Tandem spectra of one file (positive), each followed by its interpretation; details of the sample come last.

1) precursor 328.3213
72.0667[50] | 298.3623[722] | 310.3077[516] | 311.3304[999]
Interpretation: Best ion formula, uncertain: C20H42NO2+. This scan alone may not settle the call. Eluted at 2130 s.

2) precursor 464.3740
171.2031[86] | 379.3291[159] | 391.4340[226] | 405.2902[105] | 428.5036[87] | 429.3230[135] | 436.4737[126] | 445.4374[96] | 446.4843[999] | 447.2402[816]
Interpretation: Best ion formula, uncertain: C28H50NO4+. This scan alone may not settle the call. Much of the strong signal is not assigned to this ion. Eluted at 2135 s.

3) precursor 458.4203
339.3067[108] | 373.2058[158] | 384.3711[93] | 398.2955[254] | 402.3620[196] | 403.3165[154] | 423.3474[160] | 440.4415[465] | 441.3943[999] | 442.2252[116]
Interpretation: Best ion formula, uncertain: C27H56NO4+. Much of the strong signal is not assigned to this ion. Eluted at 2170 s.

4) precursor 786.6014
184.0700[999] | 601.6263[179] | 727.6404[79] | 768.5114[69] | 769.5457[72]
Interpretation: Composition C44H85NO8P+; not identified further. Eluted at 2196 s.

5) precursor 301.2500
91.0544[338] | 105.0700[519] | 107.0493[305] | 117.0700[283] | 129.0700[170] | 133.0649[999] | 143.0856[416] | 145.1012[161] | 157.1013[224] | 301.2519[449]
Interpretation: Best ion formula, uncertain: C21H33O+. Estimated probability 0.76. Eluted at 2154 s.
Assigned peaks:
- m/z 91.0544 C7H7+
- m/z 105.0700 C8H9+
- m/z 107.0493 C7H7O+
- m/z 117.0700 C9H9+
- m/z 129.0700 C10H9+
- m/z 133.0649 C9H9O+
- m/z 143.0856 C11H11+
- m/z 145.1012 C11H13+
- m/z 157.1013 C12H13+
- m/z 301.2519 precursor

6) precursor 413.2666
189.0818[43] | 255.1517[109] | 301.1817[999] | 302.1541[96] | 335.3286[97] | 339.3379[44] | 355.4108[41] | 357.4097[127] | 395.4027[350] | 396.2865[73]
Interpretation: Best ion formula, uncertain: C24H38NaO4+. Class: Phenol esters. Estimated probability 0.50. Eluted at 2163 s.
Assigned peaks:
- m/z 301.1817 C19H25O3+

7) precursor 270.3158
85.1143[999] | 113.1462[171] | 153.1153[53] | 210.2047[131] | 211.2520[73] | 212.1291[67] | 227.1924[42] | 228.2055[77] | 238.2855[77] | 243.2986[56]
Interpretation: Best ion formula, uncertain: C18H40N+. Much of the strong signal is not assigned to this ion. Eluted at 2122 s.

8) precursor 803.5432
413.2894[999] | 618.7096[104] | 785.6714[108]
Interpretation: Best ion formula, uncertain: C48H76NaO8+. Estimated probability 0.57. Eluted at 2126 s.

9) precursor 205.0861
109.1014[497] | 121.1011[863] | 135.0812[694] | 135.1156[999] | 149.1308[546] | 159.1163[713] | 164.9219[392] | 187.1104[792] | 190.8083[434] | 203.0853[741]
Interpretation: Best ion formula, uncertain: C12H13O3+. This spectrum alone may not be enough to confirm it. Eluted at 2144 s.

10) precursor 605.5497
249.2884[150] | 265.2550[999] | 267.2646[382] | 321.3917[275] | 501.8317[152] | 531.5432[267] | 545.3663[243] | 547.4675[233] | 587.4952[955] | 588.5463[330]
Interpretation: Best ion formula, uncertain: C39H73O4+. Eluted at 2203 s.

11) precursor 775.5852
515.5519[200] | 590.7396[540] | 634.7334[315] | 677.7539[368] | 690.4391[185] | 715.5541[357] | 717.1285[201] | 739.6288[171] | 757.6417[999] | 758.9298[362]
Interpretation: Best ion formula, uncertain: C48H80NaO6+. Much of the strong signal is not assigned to this ion. Eluted at 2214 s.

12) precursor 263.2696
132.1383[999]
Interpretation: Best ion formula, uncertain: C14H35N2O2+. Estimated probability 0.74. Eluted at 2177 s.
Assigned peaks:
- m/z 132.1383 C7H18NO+

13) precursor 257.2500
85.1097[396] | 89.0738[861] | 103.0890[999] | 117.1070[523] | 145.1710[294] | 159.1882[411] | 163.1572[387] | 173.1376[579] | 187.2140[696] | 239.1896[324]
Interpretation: No confident formula. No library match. Eluted at 2199 s.

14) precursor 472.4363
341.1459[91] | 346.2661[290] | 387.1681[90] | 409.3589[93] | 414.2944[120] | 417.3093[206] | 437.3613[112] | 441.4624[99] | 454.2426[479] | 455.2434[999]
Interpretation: Best ion formula, uncertain: C28H58NO4+. This scan alone may not settle the call. Much of the strong signal is not assigned to this ion. Eluted at 2189 s.

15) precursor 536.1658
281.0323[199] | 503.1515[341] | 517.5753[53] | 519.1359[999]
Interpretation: Likely siloxane background ion. This scan alone may not settle the call. Estimated probability 0.93. Eluted at 2148 s.

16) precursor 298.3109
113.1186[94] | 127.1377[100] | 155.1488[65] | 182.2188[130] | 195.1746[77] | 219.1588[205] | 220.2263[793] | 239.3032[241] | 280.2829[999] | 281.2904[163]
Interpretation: Best ion formula, uncertain: C19H40NO+. Eluted at 2197 s.

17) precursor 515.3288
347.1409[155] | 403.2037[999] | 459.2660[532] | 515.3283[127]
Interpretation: C31H48O4P+; most likely C31H47O4P as [M+H]+. No structure assigned. Estimated probability 0.85. Eluted at 2122 s.
Assigned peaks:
- m/z 347.1409 C19H24O4P+
- m/z 403.2037 C23H32O4P+
- m/z 459.2660 C27H40O4P+ (C4H8 lost)
- m/z 515.3283 precursor

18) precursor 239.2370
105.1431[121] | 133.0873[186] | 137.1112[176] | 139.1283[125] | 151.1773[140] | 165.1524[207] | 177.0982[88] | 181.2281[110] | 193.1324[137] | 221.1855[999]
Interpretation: Best ion formula, uncertain: C16H31O+. This scan alone may not settle the call. Much of the strong signal is not assigned to this ion. Eluted at 2215 s.

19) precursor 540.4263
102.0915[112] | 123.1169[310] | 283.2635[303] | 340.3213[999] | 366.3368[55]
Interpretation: C31H58NO6+; most likely C31H57NO6 as [M+H]+. No structure assigned. Class: Fatty Acyls. Estimated probability 0.80. Eluted at 2157 s.
Assigned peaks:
- m/z 102.0915 C5H12NO+
- m/z 123.1169 C9H15+
- m/z 283.2635 C18H35O2+
- m/z 340.3213 C21H42NO2+
- m/z 366.3368 C23H44NO2+
Chance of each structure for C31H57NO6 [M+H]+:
- 0.23 CCCCCCCCCCCCCCCC(=O)OCCN1C(C)(C)CC(OC(=O)CCC(=O)O)CC1(C)C (in silico)
- 0.77 other

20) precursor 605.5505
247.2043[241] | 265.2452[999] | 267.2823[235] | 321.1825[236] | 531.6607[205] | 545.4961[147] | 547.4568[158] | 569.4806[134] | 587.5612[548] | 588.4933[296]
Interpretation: Best ion formula, uncertain: C39H73O4+. Eluted at 2138 s.

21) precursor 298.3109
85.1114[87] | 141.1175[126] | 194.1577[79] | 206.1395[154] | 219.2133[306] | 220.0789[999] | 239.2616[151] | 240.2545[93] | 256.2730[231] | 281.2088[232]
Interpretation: Best ion formula, uncertain: C19H40NO+. Eluted at 2132 s.

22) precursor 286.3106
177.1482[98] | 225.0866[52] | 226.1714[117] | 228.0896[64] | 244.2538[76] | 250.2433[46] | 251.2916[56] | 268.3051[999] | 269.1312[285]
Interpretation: Best ion formula, uncertain: C18H40NO+. Eluted at 2185 s.

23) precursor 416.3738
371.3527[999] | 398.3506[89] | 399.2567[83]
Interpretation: C24H50NO4+; most likely C24H46O4 as [M+NH4]+. No structure assigned. This scan alone may not settle the call. Estimated probability 0.76. Eluted at 2177 s.
Assigned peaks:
- m/z 371.3527 C23H47O3+ (CH3NO lost)
Chance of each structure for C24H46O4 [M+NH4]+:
- 0.15 Dilauroyl peroxide, CCCCCCCCCCCC(=O)OOC(=O)CCCCCCCCCCC
- 0.06 6-(2-methylheptadecan-9-yloxy)-6-oxohexanoic acid, CCCCCCCCC(CCCCCCC(C)C)OC(=O)CCCCC(=O)O
- 0.05 6-octadecoxy-6-oxohexanoic acid, CCCCCCCCCCCCCCCCCCOC(=O)CCCCC(=O)O
- 0.04 6-octadecan-9-yloxy-6-oxohexanoic acid, CCCCCCCCCC(CCCCCCCC)OC(=O)CCCCC(=O)O
- 0.04 6-octadecan-8-yloxy-6-oxohexanoic acid, CCCCCCCCCCC(CCCCCCC)OC(=O)CCCCC(=O)O
- 0.66 other

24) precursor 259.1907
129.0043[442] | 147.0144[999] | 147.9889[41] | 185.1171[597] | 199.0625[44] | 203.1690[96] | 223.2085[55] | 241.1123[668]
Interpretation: Composition C14H27O4+; not identified further. This scan alone may not settle the call. Much of the strong signal is not assigned to this ion. Eluted at 2173 s.

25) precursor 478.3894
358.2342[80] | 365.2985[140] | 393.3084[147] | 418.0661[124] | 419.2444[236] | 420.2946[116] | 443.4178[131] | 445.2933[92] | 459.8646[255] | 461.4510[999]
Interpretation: Best ion formula, uncertain: C29H52NO4+. This scan alone may not settle the call. Much of the strong signal is not assigned to this ion. Eluted at 2162 s.

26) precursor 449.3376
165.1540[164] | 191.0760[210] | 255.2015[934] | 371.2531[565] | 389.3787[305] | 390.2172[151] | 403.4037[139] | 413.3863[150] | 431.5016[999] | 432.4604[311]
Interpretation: Best ion formula, uncertain: C26H45N2O4+. Much of the strong signal is not assigned to this ion. Eluted at 2137 s.

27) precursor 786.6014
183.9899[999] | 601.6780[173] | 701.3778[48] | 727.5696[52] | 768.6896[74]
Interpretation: Best ion formula, uncertain: C44H85NO8P+. Much of the strong signal is not assigned to this ion. Eluted at 2133 s.

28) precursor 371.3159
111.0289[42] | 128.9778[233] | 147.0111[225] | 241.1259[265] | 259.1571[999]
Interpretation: Composition C22H43O4+; not identified further. This scan alone may not settle the call. Much of the strong signal is not assigned to this ion. Eluted at 2161 s.

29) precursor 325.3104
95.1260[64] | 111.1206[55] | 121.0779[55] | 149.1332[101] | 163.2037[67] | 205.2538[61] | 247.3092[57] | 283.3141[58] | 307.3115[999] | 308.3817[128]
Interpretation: Composition C21H41O2+; not identified further. This scan alone may not settle the call. Much of the strong signal is not assigned to this ion. Eluted at 2204 s.

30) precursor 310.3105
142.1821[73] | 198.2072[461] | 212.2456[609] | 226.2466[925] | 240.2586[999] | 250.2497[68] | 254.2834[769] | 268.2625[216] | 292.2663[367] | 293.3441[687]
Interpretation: Best ion formula, uncertain: C20H40NO+. Much of the strong signal is not assigned to this ion. Eluted at 2127 s.

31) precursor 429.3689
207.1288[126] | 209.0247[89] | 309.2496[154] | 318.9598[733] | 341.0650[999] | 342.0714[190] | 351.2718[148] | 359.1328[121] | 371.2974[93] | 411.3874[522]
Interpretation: Best ion formula, uncertain: C24H49N2O4+. Another ion of the same compound would help confirm this. Much of the strong signal is not assigned to this ion. Eluted at 2164 s.

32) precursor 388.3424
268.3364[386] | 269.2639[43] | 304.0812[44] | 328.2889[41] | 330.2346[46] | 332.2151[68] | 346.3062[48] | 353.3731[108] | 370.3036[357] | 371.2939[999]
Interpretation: Best ion formula, uncertain: C22H46NO4+. This scan alone may not settle the call. Much of the strong signal is not assigned to this ion. Eluted at 2169 s.

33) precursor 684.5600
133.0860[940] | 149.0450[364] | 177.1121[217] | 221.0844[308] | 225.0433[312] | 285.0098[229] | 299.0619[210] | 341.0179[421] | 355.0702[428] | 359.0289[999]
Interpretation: Likely siloxane background ion. Estimated probability 0.95. Eluted at 2149 s.

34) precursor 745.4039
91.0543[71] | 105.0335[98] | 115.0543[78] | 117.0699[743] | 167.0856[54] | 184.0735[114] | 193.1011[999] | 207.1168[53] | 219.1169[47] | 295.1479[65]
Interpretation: Fragments with one fitting formula: 117.0699 C9H9+, 115.0543 C9H7+, 91.0543 C7H7+. No confident formula. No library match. Eluted at 2138 s.

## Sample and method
Organism or sample type: Homo sapiens
Mass spectrometer: LTQ Orbitrap Velos
Study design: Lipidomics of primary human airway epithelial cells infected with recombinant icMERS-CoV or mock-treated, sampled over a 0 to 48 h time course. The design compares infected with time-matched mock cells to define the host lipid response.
Run details: treatment: icMERS-CoV infection; time: 36 h; material: primary human airway epithelial cells; extract: MPLEx chloroform/methanol, lipid phase; method: lipidomics, positive mode, LC-MS/MS, LTQ Orbitrap Velos
Dataset: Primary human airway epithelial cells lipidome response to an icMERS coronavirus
